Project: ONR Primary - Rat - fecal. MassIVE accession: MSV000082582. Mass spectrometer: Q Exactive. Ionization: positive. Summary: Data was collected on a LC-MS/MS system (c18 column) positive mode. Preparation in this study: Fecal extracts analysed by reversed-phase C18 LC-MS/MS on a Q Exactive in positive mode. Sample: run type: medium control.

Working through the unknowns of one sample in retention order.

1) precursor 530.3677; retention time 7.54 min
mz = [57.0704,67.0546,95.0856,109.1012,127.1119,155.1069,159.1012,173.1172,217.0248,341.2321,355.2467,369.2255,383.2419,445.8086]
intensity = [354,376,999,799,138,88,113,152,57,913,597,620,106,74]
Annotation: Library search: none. Ranked ion formulas (unconfirmed): C28H52NO8+ (83% of fragment height). Assuming C28H52NO8+: assigned ions: 383.2419 C21H35O6+, 355.2467 C20H35O5+, 341.2321 C19H33O5+, 173.1172 C9H17O3+, 159.1012 C8H15O3+, 155.1069 C9H15O2+, 127.1119 C8H15O+, 109.1012 C8H13+, 95.0856 C7H11+, 67.0546 C5H7+, 57.0704 C4H9+.

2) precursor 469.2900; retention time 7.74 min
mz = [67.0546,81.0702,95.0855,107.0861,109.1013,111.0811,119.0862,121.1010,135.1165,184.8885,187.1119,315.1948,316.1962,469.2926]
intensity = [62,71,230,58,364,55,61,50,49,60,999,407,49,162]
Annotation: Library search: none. No confident formula. Small ions: 121.1010 C9H13+, 109.1013 C8H13+, 107.0861 C8H11+, 95.0855 C7H11+, 81.0702 C6H9+, 67.0546 C5H7+.

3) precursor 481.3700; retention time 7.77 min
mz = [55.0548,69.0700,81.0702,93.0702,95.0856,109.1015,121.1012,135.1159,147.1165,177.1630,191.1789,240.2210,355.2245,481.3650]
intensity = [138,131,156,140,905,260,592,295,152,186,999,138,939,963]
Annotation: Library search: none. No confident formula. Small ions: 147.1165 C11H15+, 121.1012 C9H13+, 109.1015 C8H13+, 95.0856 C7H11+, 93.0702 C7H9+, 81.0702 C6H9+, 69.0700 C5H9+, 55.0548 C4H7+.
